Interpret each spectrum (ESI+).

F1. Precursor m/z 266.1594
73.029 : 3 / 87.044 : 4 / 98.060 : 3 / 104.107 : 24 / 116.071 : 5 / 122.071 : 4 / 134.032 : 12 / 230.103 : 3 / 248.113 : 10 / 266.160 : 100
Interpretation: [M]+ of C11H24NO6; a weak lead is C[N+](C)(C)CCOC1OC(CO)C(O)C(O)C1O or something close to it. Class: Organooxygen compounds. Estimated probability 0.60. Retention time: 0.3 min.
Possible structures for C11H24NO6 [M]+ (probability): C[N+](C)(C)CCOC1OC(CO)C(O)C(O)C1O (60%) | C[N+](C)(C)CCOCC1OC(O)C(O)C(O)C1O (4%) | none of these (36%)
Peaks: 266.160 precursor | 116.071 C5H10NO2+ | 104.107 C5H14NO+ | 98.060 C5H8NO+ | 87.044 C4H7O2+ | 73.029 C3H5O2+

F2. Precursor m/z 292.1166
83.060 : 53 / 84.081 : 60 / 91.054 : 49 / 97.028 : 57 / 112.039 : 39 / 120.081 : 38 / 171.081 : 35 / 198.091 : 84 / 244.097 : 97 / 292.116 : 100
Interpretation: Tentative formulas, best first: C15H18NO5+ 0.57. If right, neutral C15H17NO5, [M+H]+. Under C15H18NO5+: main product ions: 244.097 C14H14NO3+, 198.091 C13H12NO+, 171.081 C12H11O+, 120.081 C8H10N+, 112.039 C5H6NO2+, 97.028 C5H5O2+, 91.054 C7H7+, 84.081 C5H10N+. Retention time: 0.5 min.

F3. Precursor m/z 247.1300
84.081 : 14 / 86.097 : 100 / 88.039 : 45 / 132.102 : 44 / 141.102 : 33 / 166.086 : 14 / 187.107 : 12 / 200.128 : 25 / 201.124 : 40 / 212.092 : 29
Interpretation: [M+H]+ of C10H18N2O5; a weak lead is aspartylleucine, CC(C)CC(NC(=O)C(N)CC(=O)O)C(=O)O or something close to it. Class: Carboxylic acids and derivatives. Estimated probability 0.62. Retention time: 0.6 min.
Possible structures for C10H18N2O5 [M+H]+ (probability): aspartylleucine, CC(C)CC(NC(=O)C(N)CC(=O)O)C(=O)O (62%) | Asp-Ile, CCC(C)C(NC(=O)C(N)CC(=O)O)C(=O)O (8%) | none of these (30%)
Peaks: 212.092 C10H14NO4+ | 201.124 C9H17N2O3+ | 187.107 C8H15N2O3+ | 166.086 C9H12NO2+ | 141.102 C7H13N2O+ | 132.102 C6H14NO2+ | 88.039 C3H6NO2+ | 86.097 C5H12N+ | 84.081 C5H10N+

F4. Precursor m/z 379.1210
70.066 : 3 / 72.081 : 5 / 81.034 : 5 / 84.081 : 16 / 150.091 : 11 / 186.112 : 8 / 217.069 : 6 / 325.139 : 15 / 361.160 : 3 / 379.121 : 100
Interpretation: Losses from the precursor: C6H10O5 to 217.069. Small ions: 150.091 C9H12NO+, 84.081 C5H10N+, 81.034 C5H5O+, 72.081 C4H10N+, 70.066 C4H8N+. Retention time: 0.3 min.

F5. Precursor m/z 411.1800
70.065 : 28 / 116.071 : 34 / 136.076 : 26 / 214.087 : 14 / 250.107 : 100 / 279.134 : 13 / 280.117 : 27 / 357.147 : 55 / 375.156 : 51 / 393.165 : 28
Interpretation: Small ions: 136.076 C8H10NO+, 116.071 C5H10NO2+, 70.065 C4H8N+. Retention time: 0.6 min.

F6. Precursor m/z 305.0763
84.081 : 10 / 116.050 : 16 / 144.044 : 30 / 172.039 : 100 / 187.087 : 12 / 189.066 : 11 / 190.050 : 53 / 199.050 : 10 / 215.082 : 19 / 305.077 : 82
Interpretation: [M+H]+ of C14H12N2O6; a weak lead is 2-(2-oxo-1,2-dihydroquinoline-4-carboxamido)succinic acid, O=C(O)CC(NC(=O)c1cc(O)nc2ccccc12)C(=O)O or something close to it. Class: Carboxylic acids and derivatives. Estimated probability 0.50. Retention time: 0.6 min.
Possible structures for C14H12N2O6 [M+H]+ (probability): 2-(2-oxo-1,2-dihydroquinoline-4-carboxamido)succinic acid, O=C(O)CC(NC(=O)c1cc(O)nc2ccccc12)C(=O)O (25%) | none of these (75%)
Peaks: 305.077 precursor | 215.082 C12H11N2O2+ | 199.050 C11H7N2O2+ | 190.050 C10H8NO3+ | 189.066 C10H9N2O2+ | 187.087 C11H11N2O+ | 172.039 C10H6NO2+ | 144.044 C9H6NO+ | 116.050 C8H6N+

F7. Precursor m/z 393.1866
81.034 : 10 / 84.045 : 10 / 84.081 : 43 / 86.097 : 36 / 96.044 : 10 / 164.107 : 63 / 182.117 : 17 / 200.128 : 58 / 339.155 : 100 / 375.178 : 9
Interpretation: Likely formula C16H28N2O9 ([M+H]+, ion C16H29N2O9+). Estimated probability 0.74. Retention time: 0.4 min.
Peaks: 339.155 C16H23N2O6+ | 200.128 C10H18NO3+ | 182.117 C10H16NO2+ | 164.107 C10H14NO+ | 96.044 C5H6NO+ | 86.097 C5H12N+ | 84.081 C5H10N+ | 84.045 C4H6NO+ | 81.034 C5H5O+

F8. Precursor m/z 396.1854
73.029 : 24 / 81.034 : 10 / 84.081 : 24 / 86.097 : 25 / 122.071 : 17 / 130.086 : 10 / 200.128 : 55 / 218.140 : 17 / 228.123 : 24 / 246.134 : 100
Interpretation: Likely formula C16H29NO10 ([M+H]+, ion C16H30NO10+). Estimated probability 0.71. Retention time: 0.4 min.
Peaks: 246.134 C11H20NO5+ | 228.123 C11H18NO4+ | 218.140 C10H20NO4+ | 200.128 C10H18NO3+ | 130.086 C6H12NO2+ | 86.097 C5H12N+ | 84.081 C5H10N+ | 81.034 C5H5O+ | 73.029 C3H5O2+

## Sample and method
Source: Mus musculus
MS platform: Q Exactive
Study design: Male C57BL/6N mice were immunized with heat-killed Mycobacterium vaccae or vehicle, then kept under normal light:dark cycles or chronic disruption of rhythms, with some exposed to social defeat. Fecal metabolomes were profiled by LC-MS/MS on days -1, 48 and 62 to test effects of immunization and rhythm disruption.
Latitude and longitude as deposited: 40.10 N, 107.25 W
Treatment: vehicle (borate-buffered saline)
Strain: C57BL/6N
Social defeat: SD
Setting: chronic disruption of rhythms
Time: day 48
Material: feces
Method: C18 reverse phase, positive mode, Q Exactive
Project: ONR Primary - Stool
MassIVE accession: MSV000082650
